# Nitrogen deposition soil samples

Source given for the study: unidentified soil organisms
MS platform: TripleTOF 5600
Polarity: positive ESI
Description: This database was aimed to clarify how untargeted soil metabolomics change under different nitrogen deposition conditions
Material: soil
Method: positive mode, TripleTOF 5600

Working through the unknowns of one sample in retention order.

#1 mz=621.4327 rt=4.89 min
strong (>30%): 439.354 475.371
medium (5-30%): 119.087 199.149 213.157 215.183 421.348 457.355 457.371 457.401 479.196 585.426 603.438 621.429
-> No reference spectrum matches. Formula: undetermined. Neutral losses: C6H10O4 to 475.371. By mass alone: 119.087 C9H11+.

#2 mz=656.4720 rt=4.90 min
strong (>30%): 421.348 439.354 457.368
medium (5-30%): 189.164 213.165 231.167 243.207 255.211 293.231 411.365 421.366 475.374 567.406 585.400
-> Tentative composition C36H66NO9+.

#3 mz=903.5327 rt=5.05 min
strong (>30%): 421.341 439.361 [C30H47O2+] 457.366 [C30H49O3+]
medium (5-30%): 115.045 147.065 [C6H11O4+] 225.162 [C17H21+] 227.182 279.104 [C18H15O3+] 299.229 403.330 421.362 475.392 [C34H51O+] 549.394 571.381 [C31H55O9+]
-> Ion C46H79O17+, likely [M+H]+ of C46H78O17; structure open. Confidence 0.81.
Candidates for C46H78O17 [M+H]+, with the chance of each: 35% Macrophyllosaponin D, CC(CCC(OC1OCC(O)C(O)C1OC1OCC(O)C(O)C1O)C(C)(C)O)C1CCC2(C)C3C(O)CC4C(C)(C)C(OC5OC(C)C(O)C(O)C5O)CC(O)C45CC35CCC12C; 65% something else

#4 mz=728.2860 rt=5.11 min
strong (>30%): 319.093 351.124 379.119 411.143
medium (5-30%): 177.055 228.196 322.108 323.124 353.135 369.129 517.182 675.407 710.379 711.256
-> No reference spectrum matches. Ranked ion formulas (unconfirmed): C44H42NO9+ 0.29. Neutral losses: NH3 to 711.256.

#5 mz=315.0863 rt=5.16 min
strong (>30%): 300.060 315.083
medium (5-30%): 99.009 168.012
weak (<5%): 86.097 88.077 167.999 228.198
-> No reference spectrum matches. Ranked ion formulas (unconfirmed): C11H16N4O5P+ 0.13. By mass alone: 99.009 C4H3O3+.

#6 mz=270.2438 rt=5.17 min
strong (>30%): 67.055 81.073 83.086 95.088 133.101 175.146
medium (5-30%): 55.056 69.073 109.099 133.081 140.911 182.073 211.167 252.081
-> Tentative composition C16H32NO2+. Some main peaks are unassigned, so the spectrum may be mixed.

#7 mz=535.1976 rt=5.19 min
strong (>30%): 131.048 [C9H7O+] 147.039 161.058 163.077 [C10H11O2+] 177.054 [C10H9O3+] 179.069 [C10H11O3+] 472.141
medium (5-30%): 145.026
weak (<5%): 103.053 [C8H7+]
-> Tentative composition C30H31O9+. Confidence 0.82.

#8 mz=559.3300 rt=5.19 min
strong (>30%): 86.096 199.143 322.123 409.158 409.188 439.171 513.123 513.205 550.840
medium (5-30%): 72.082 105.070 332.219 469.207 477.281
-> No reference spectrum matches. Formula: undetermined. By mass alone: 105.070 C8H9+, 86.096 C5H12N+, 72.082 C4H10N+.

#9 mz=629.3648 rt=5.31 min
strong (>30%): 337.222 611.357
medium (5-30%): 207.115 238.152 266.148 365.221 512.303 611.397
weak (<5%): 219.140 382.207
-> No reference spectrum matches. Ranked ion formulas (unconfirmed): C31H53N2O11+ 0.26. Neutral losses: H2O to 611.357.

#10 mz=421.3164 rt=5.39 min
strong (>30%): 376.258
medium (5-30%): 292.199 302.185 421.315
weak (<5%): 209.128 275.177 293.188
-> Tentative composition C22H45O7+. May be an in-source fragment. Some main peaks are unassigned, so the spectrum may be mixed.

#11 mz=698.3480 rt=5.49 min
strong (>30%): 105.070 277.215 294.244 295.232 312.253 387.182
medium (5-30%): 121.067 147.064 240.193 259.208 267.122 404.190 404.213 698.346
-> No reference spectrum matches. Formula: undetermined. By mass alone: 105.070 C8H9+.

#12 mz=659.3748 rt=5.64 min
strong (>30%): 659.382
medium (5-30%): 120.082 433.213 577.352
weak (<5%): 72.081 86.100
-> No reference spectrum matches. Formula: undetermined. By mass alone: 120.082 C8H10N+, 72.081 C4H10N+.

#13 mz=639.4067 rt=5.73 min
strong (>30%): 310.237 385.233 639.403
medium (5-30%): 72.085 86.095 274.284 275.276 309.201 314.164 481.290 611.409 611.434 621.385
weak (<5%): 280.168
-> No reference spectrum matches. Formula: undetermined. Neutral losses: CO to 611.409. By mass alone: 86.095 C5H12N+.

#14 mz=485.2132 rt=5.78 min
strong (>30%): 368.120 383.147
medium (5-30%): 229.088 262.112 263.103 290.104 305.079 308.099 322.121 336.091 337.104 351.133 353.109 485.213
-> Tentative composition C27H33O8+. A better scan would help confirm this.

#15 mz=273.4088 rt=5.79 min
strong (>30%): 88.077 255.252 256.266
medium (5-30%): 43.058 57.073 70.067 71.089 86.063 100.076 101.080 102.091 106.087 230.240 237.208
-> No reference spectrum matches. Formula: undetermined.
